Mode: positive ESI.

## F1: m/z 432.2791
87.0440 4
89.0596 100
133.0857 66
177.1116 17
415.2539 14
Likely Nonaethylene glycol, OCCOCCOCCOCCOCCOCCOCCOCCOCCO (C18H38O10, [M+NH4]+). Likely class: Organooxygen compounds. tR 2.1 min.
Peak formulas, by exact mass: m/z 87.0440 C4H7O2+ | m/z 89.0596 C4H9O2+ (*CCOCCO) | m/z 133.0857 C6H13O3+ (*CCOCCOCCO) | m/z 177.1116 C8H17O4+ (*CCOCCOCCOCCO) | m/z 415.2539 C18H39O10+
Structure candidates for C18H38O10 [M+NH4]+, most likely first: 0.88 Nonaethylene glycol, OCCOCCOCCOCCOCCOCCOCCOCCOCCO | 0.12 other

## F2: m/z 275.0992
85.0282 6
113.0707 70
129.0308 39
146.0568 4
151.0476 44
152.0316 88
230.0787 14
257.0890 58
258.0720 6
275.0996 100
Ion formula probably C12H16N2NaO4+. tR 0.5 min.
Peak formulas, by exact mass: m/z 85.0282 C4H5O2+ | m/z 113.0707 C5H9N2O+ | m/z 129.0308 C7H6NaO+ | m/z 146.0568 C7H9NNaO+ | m/z 151.0476 C5H8N2NaO2+ | m/z 152.0316 C5H7NNaO3+ | m/z 230.0787 C11H13NNaO3+ | m/z 257.0890 C12H14N2NaO3+ | m/z 275.0996 C12H16N2NaO4+ precursor
Structure candidates for C12H16N2O4 [M+Na]+, most likely first: 0.21 NC(CCC(=O)NCc1ccccc1O)C(=O)O | 0.10 NC(CCC(=O)NCc1ccc(O)cc1)C(=O)O | 0.69 other

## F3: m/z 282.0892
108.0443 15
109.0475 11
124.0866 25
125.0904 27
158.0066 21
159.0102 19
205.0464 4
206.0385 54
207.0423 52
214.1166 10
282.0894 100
Small ions: 124.0866 C6H10N3+, 108.0443 C6H6NO+. Formula: undetermined. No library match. tR 2.0 min.

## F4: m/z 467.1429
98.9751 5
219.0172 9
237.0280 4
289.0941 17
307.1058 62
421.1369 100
Likely metal adduct ion. tR 2.0 min.

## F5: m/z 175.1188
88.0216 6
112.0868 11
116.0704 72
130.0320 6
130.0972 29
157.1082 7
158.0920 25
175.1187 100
Likely Arginine, NC(N)=NCCCC(N)C(=O)O (C6H14N4O2, [M+H]+). tR 0.5 min.
Peak formulas, by exact mass: m/z 112.0868 C5H10N3+ | m/z 116.0704 C5H10NO2+ (*CCCC(N)C(=O)O) | m/z 130.0972 C5H12N3O+ | m/z 157.1082 C6H13N4O+ | m/z 158.0920 C6H12N3O2+ | m/z 175.1187 C6H15N4O2+ precursor
Structure candidates for C6H14N4O2 [M+H]+, most likely first: 0.87 Arginine, NC(N)=NCCCC(N)C(=O)O | 0.13 other

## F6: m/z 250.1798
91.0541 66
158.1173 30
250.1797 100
Ion C15H24NO2+, likely [M]+ of C15H24NO2; structure open. tR 1.9 min.
Peak formulas, by exact mass: m/z 91.0541 C7H7+ | m/z 158.1173 C8H16NO2+ | m/z 250.1797 C15H24NO2+ precursor
Structure candidates, most likely first: 0.21 C[N+](C)(CCCCCC(=O)O)Cc1ccccc1 as [M]+ (in silico) | 0.03 8-(benzylamino)octanoic acid, O=C(O)CCCCCCCNCc1ccccc1 as [M+H]+ | 0.76 other

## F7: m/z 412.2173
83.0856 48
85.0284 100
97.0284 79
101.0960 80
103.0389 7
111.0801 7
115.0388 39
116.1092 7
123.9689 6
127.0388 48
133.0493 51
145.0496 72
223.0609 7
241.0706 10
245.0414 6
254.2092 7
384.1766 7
Likely 3-Hexenylvicianoside, CCC=CCCOC1OC(COC2OCC(O)C(O)C2O)C(O)C(O)C1O or a close isomer (C17H30O10, [M+NH4]+). Likely class: Fatty Acyls. tR 2.2 min.
Peak formulas, by exact mass: m/z 83.0856 C6H11+ | m/z 85.0284 C4H5O2+ | m/z 97.0284 C5H5O2+ | m/z 101.0960 C6H13O+ | m/z 103.0389 C4H7O3+ | m/z 111.0801 C7H11O+ | m/z 115.0388 C5H7O3+ | m/z 127.0388 C6H7O3+ | m/z 133.0493 C5H9O4+ | m/z 145.0496 C6H9O4+
Structure candidates for C17H30O10 [M+NH4]+, most likely first: 0.39 3-Hexenylvicianoside, CCC=CCCOC1OC(COC2OCC(O)C(O)C2O)C(O)C(O)C1O | 0.09 CCC=CCCOC1OC(COC2OC(CO)C(O)C2O)C(O)C(O)C1O | 0.04 CCC=CCCOC1OC(COC2OCC(O)(CO)C2O)C(O)C(O)C1O | 0.48 other

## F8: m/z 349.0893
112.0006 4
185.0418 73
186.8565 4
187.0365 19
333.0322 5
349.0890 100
[M+Na]+ of C15H18O8; a weak lead is Coumaroyl Hexoside, O=C(C=Cc1ccc(O)cc1)OC1OC(CO)C(O)C(O)C1O or something close to it. tR 1.7 min.
Peak formulas, by exact mass: m/z 185.0418 C6H10NaO5+ | m/z 187.0365 C9H8NaO3+ | m/z 349.0890 C15H18NaO8+ precursor

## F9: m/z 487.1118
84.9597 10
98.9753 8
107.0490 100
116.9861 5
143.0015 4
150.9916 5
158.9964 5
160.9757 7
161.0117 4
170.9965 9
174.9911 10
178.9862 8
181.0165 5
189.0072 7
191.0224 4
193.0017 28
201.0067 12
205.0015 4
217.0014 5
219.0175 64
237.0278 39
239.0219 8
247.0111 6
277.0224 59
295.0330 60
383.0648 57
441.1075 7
Small ions: 107.0490 C7H7O+. Candidate ion formulas, none certain: C18H23N4O10S+, score 0.20. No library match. tR 1.5 min.

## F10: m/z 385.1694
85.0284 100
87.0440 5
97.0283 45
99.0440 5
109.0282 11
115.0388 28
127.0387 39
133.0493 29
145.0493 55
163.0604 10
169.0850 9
Ion C15H29O11+, likely [M+H]+ of C15H28O11; structure open. tR 0.5 min.
Peak formulas, by exact mass: m/z 85.0284 C4H5O2+ | m/z 87.0440 C4H7O2+ | m/z 97.0283 C5H5O2+ | m/z 99.0440 C5H7O2+ | m/z 109.0282 C6H5O2+ | m/z 115.0388 C5H7O3+ | m/z 127.0387 C6H7O3+ | m/z 133.0493 C5H9O4+ | m/z 145.0493 C6H9O4+ | m/z 163.0604 C6H11O5+ | m/z 169.0850 C9H13O3+

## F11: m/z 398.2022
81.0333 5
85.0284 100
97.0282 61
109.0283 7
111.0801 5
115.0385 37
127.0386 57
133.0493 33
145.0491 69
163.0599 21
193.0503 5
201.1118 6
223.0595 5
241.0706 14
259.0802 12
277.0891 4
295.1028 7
[M+NH4]+ of C16H28O10; a weak lead is C=C(C)CCOC1OC(COC2OCC(O)C(O)C2O)C(O)C(O)C1O or something close to it. Likely class: Fatty Acyls. tR 1.8 min.
Peak formulas, by exact mass: m/z 81.0333 C5H5O+ | m/z 85.0284 C4H5O2+ | m/z 97.0282 C5H5O2+ | m/z 109.0283 C6H5O2+ | m/z 111.0801 C7H11O+ | m/z 115.0385 C5H7O3+ | m/z 127.0386 C6H7O3+ | m/z 133.0493 C5H9O4+ | m/z 145.0491 C6H9O4+ | m/z 163.0599 C6H11O5+ | m/z 201.1118 C10H17O4+ | m/z 295.1028 C11H19O9+
Structure candidates for C16H28O10 [M+NH4]+, most likely first: 0.08 C=C(C)CCOC1OC(COC2OCC(O)C(O)C2O)C(O)C(O)C1O | 0.05 C=C(C)CCOC1OC(COC2OC(CO)C(O)C2O)C(O)C(O)C1O | 0.05 CCC=CCOC1OC(COC2OCC(O)C(O)C2O)C(O)C(O)C1O | 0.82 other

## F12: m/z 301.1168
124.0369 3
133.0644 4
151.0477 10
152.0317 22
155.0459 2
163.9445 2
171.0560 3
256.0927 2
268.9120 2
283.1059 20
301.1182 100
Mass differences fit H2O to 283.1059. Formula: undetermined. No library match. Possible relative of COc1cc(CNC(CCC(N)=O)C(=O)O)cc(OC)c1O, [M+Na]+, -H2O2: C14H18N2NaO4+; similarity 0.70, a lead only. tR 1.4 min.

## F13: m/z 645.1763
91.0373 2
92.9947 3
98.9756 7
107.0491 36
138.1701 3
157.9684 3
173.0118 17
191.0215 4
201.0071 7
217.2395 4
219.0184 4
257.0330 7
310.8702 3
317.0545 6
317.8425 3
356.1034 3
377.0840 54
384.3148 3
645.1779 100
Ion formula probably C29H34NaO15+. tR 2.1 min.
Peak formulas, by exact mass: m/z 92.9947 C3H2NaO2+ | m/z 107.0491 C7H7O+ | m/z 377.0840 C16H18NaO9+ | m/z 645.1779 C29H34NaO15+ precursor

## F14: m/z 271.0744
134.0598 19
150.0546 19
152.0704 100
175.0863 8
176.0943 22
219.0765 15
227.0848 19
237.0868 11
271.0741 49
Tentatively Cc1ncc(CO)c(C2NC(C(=O)O)CS2)c1O (C11H14N2O4S, [M+H]+). Likely class: Carboxylic acids and derivatives. tR 0.5 min.
Peak formulas, by exact mass: m/z 134.0598 C8H8NO+ | m/z 150.0546 C8H8NO2+ | m/z 152.0704 C8H10NO2+ | m/z 175.0863 C10H11N2O+ | m/z 176.0943 C10H12N2O+• | m/z 219.0765 C11H11N2O3+ | m/z 227.0848 C10H15N2O2S+ | m/z 237.0868 C11H13N2O4+ | m/z 271.0741 C11H15N2O4S+ precursor
Structure candidates for C11H14N2O4S [M+H]+, most likely first: 0.55 Cc1ncc(CO)c(C2NC(C(=O)O)CS2)c1O | 0.07 Cc1ncc(CO)c(C=NC(CS)C(=O)O)c1O (in silico) | 0.38 other

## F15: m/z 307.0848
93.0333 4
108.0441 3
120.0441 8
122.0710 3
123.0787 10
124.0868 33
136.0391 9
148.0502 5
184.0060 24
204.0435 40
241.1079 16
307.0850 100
Likely Cc1cc(C)nc(NS(=O)(=O)c2ccc(NC=O)cc2)n1 (C13H14N4O3S, [M+H]+). tR 2.0 min.
Peak formulas, by exact mass: m/z 93.0333 C6H5O+ | m/z 108.0441 C6H6NO+ | m/z 120.0441 C7H6NO+ (*c1ccc(NC=O)cc1) | m/z 122.0710 C6H8N3+ (*Nc1nc(C)cc(C)n1) | m/z 123.0787 C6H9N3+• | m/z 124.0868 C6H10N3+ (*Nc1nc(C)cc(C)n1) | m/z 136.0391 C7H6NO2+ | m/z 148.0502 C7H6N3O+ | m/z 184.0060 C7H6NO3S+ (*S(=O)(=O)c1ccc(NC=O)cc1) | m/z 204.0435 C6H10N3O3S+ | m/z 241.1079 C13H13N4O+ | m/z 307.0850 C13H15N4O3S+ precursor
Structure candidates for C13H14N4O3S [M+H]+, most likely first: 0.73 Cc1cc(C)nc(NS(=O)(=O)c2ccc(NC=O)cc2)n1 | 0.27 other

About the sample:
Sample origin: Cucumis melo and Bacillus subtilis
MS platform: Q Exactive
Preparation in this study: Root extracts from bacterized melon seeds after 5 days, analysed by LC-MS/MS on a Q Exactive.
Sample metadata: setting: root position: extremo; genotype: pps knockout; time: 5 days; material: seed root
Dataset: Bacterized roots 3
